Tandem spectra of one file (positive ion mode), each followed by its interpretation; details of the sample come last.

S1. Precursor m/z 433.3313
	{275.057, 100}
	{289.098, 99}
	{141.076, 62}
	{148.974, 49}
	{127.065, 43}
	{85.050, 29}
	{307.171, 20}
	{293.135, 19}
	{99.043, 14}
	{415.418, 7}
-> Tentative composition C27H45O4+. A better scan would help confirm this. Some main peaks are unassigned, so the spectrum may be mixed. Eluted at 2655 s.

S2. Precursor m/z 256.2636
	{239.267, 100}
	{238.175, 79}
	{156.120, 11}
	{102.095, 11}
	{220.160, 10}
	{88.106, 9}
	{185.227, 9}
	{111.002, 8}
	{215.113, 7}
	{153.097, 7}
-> Tentative composition C16H34NO+. A better scan would help confirm this. Some main peaks are unassigned, so the spectrum may be mixed. Eluted at 2656 s.

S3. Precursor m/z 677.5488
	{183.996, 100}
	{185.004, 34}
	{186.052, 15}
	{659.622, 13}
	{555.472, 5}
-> Reads as inorganic or metal-containing ion. A better scan would help confirm this. Eluted at 2669 s.

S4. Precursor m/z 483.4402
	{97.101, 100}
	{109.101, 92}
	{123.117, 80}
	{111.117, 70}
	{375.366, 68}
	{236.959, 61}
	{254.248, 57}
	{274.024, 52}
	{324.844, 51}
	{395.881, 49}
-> Tentative composition C30H59O4+. Eluted at 2672 s.

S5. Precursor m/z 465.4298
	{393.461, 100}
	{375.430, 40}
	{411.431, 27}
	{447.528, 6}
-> Tentative composition C30H57O3+. Another ion of the same compound would help confirm this. Some main peaks are unassigned, so the spectrum may be mixed. Eluted at 2674 s.

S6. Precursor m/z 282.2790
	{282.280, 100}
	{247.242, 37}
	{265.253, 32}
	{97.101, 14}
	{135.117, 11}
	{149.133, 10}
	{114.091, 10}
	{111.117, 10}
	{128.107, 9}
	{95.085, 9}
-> A weak lead: FA 18:1 amide, C18H35NO, [M+H]+. Eluted at 2679 s.
Assigned peaks: 95.085 = C7H11+; 97.101 = C7H13+; 111.117 = C8H15+; 114.091 = C6H12NO+; 128.107 = C7H14NO+; 135.117 = C10H15+; 149.133 = C11H17+; 247.242 = C18H31+ (H2O + NH3 lost); 265.253 = C18H33O+ (NH3 lost); 282.280 = precursor

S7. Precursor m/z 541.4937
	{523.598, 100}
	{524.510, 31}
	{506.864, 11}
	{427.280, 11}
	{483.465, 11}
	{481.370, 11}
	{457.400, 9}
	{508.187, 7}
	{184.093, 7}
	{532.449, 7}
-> Tentative composition C32H65N2O4+. A better scan would help confirm this. Some main peaks are unassigned, so the spectrum may be mixed. Eluted at 2683 s.

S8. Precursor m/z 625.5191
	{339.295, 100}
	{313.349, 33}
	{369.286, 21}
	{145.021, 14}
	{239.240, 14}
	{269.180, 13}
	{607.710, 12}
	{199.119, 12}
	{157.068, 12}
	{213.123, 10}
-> Tentative composition C41H69O4+. A better scan would help confirm this. Some main peaks are unassigned, so the spectrum may be mixed. Eluted at 2686 s.

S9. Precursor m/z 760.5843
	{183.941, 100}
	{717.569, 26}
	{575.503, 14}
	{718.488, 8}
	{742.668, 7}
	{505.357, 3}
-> Tentative composition C42H83NO8P+. Class: Glycerophospholipids. Eluted at 2691 s.
Assigned peaks: 575.503 = C37H67O4+

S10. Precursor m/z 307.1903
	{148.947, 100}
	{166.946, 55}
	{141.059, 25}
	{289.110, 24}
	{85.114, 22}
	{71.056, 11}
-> Ion formula C18H27O4+; adduct and structure open. A better scan would help confirm this. Some main peaks are unassigned, so the spectrum may be mixed. Eluted at 2695 s.

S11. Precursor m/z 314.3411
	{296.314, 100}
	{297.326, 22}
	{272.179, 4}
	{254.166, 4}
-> Tentative composition C20H44NO+. A better scan would help confirm this. Eluted at 2701 s.

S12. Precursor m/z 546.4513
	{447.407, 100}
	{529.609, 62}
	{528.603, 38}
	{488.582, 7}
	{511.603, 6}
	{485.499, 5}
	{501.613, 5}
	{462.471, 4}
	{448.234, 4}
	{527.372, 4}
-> Tentative composition C34H60NO4+. A better scan would help confirm this. Eluted at 2703 s.
Assigned peaks: 447.407 = C29H53NO2+•

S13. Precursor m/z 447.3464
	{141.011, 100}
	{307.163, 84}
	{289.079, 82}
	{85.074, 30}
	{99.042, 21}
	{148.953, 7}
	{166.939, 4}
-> Tentative composition C28H47O4+. A better scan would help confirm this. Some main peaks are unassigned, so the spectrum may be mixed. Eluted at 2705 s.

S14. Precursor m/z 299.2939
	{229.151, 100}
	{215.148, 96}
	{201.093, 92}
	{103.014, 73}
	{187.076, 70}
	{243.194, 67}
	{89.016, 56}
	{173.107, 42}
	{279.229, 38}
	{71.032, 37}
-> Ion formula C19H39O2+; adduct and structure open. A better scan would help confirm this. Some main peaks are unassigned, so the spectrum may be mixed. Eluted at 2716 s.

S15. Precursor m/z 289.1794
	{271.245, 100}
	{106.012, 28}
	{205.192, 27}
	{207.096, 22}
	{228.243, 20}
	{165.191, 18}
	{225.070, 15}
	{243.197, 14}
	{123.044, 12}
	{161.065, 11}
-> Ion formula C18H25O3+; adduct and structure open. A better scan would help confirm this. Some main peaks are unassigned, so the spectrum may be mixed. Eluted at 2717 s.

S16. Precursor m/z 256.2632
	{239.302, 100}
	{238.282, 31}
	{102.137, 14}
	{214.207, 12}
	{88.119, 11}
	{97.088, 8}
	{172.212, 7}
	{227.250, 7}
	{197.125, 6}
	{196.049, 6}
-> Ion formula C16H34NO+; adduct and structure open. A better scan would help confirm this. Eluted at 2726 s.

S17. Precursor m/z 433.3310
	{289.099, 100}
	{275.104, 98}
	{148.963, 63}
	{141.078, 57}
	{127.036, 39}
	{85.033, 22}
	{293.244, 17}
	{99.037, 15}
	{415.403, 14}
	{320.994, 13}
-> Tentative composition C27H45O4+. A better scan would help confirm this. Some main peaks are unassigned, so the spectrum may be mixed. Eluted at 2727 s.

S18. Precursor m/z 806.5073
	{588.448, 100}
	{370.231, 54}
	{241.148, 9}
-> C48H69N3NaO6+; most likely C48H69N3O6 as [M+Na]+. No structure assigned. A better scan would help confirm this. Eluted at 2732 s.
Ranked candidates for C48H69N3O6 [M+Na]+: Irganox 3114, CC(C)(C)c1cc(Cn2c(=O)n(Cc3cc(C(C)(C)C)c(O)c(C(C)(C)C)c3)c(=O)n(Cc3cc(C(C)(C)C)c(O)c(C(C)(C)C)c3)c2=O)cc(C(C)(C)C)c1O, p=0.30; not listed, p=0.70
Assigned peaks: 370.231 = C16H33N3NaO5+

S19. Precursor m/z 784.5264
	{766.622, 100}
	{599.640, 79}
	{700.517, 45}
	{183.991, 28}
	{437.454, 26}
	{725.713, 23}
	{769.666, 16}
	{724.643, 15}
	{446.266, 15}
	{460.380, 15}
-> Tentative composition C48H70N3O6+. Another ion of the same compound would help confirm this. Some main peaks are unassigned, so the spectrum may be mixed. Eluted at 2739 s.

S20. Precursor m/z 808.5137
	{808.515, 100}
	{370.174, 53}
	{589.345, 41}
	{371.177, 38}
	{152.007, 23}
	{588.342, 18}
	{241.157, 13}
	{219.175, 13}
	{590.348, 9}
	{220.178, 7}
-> Tentative composition C48H69N3NaO6+. What was isolated is the M+2 isotope of that ion. Eluted at 2740 s.

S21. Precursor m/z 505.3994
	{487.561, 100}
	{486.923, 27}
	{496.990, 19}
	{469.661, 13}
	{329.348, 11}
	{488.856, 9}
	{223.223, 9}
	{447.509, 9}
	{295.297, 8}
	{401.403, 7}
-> Tentative composition C30H53N2O4+. A better scan would help confirm this. Eluted at 2743 s.

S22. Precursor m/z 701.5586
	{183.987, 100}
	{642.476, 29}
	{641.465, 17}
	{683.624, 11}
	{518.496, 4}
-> Tentative composition C39H78N2O6P+. A better scan would help confirm this. Eluted at 2747 s.

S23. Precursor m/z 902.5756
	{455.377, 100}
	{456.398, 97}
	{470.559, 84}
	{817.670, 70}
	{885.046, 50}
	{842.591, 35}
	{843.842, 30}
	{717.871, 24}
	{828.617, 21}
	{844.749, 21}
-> Tentative composition C47H85NO13P+. A better scan would help confirm this. Eluted at 2753 s.

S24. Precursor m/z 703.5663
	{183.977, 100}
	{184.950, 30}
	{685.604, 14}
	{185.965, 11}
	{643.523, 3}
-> Tentative composition C39H78N2O6P+. What was isolated is the M+2 isotope of that ion. Eluted at 2760 s.

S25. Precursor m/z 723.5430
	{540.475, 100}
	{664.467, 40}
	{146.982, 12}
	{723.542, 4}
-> A weak lead: SM 34:2;O2, C39H77N2O6P, [M+Na]+. Eluted at 2760 s.
Assigned peaks: 146.982 = C2H5NaO4P+; 540.475 = C34H63NNaO2+; 664.467 = C36H68NNaO6P+ (C3H9N lost); 723.542 = precursor

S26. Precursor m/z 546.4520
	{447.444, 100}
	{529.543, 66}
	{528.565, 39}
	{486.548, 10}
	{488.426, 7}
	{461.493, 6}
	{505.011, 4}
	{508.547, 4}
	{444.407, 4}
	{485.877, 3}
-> Tentative composition C34H60NO4+. Eluted at 2764 s.

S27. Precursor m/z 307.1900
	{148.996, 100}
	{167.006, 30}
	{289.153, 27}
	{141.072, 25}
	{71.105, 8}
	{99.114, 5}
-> Tentative composition C18H27O4+. A better scan would help confirm this. Some main peaks are unassigned, so the spectrum may be mixed. Eluted at 2770 s.

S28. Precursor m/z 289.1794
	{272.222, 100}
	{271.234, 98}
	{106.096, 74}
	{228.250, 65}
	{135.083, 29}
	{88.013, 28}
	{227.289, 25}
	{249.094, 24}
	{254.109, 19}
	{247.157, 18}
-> Tentative composition C18H25O3+. A better scan would help confirm this. Some main peaks are unassigned, so the spectrum may be mixed. Eluted at 2775 s.

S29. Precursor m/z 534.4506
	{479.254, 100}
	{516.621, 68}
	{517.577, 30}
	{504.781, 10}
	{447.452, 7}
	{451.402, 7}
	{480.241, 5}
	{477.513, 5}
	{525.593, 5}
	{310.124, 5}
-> Tentative composition C33H60NO4+. A better scan would help confirm this. Some main peaks are unassigned, so the spectrum may be mixed. Eluted at 2776 s.

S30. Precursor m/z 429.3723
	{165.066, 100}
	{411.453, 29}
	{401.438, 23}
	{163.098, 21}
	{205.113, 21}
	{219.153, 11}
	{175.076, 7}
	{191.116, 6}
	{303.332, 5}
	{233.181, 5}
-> Ion formula C29H49O2+; adduct and structure open. A better scan would help confirm this. Some main peaks are unassigned, so the spectrum may be mixed. Eluted at 2785 s.

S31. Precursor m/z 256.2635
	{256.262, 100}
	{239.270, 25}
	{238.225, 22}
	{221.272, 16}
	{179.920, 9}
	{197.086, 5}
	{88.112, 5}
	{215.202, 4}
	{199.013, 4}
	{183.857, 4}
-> By mass alone: 88.112 C5H14N+. Eluted at 2786 s.

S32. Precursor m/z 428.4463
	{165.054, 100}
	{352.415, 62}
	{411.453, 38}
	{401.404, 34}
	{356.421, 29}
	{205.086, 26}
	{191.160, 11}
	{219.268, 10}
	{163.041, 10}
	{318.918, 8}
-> Ion formula C27H58NO2+; adduct and structure open. A better scan would help confirm this. Eluted at 2788 s.

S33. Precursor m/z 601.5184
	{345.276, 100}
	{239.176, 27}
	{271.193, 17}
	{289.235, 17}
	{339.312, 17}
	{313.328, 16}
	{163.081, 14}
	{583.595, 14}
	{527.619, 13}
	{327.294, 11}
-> Tentative composition C39H69O4+. Eluted at 2791 s.

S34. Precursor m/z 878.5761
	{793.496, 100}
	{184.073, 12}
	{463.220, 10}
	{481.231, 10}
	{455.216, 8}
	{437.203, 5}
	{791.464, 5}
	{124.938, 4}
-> Tentative composition C45H85NO13P+. Another ion of the same compound would help confirm this. Eluted at 2794 s.

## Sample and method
Species: Homo sapiens
Acquired on: LTQ Orbitrap Velos
Preparation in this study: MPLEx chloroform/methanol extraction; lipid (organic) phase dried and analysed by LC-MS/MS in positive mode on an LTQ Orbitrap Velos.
Material: Calu-3 2B4 cells
Time: 12 hours
Treatment: icMERS-CoV infection
Method: lipidomics, positive mode
Project: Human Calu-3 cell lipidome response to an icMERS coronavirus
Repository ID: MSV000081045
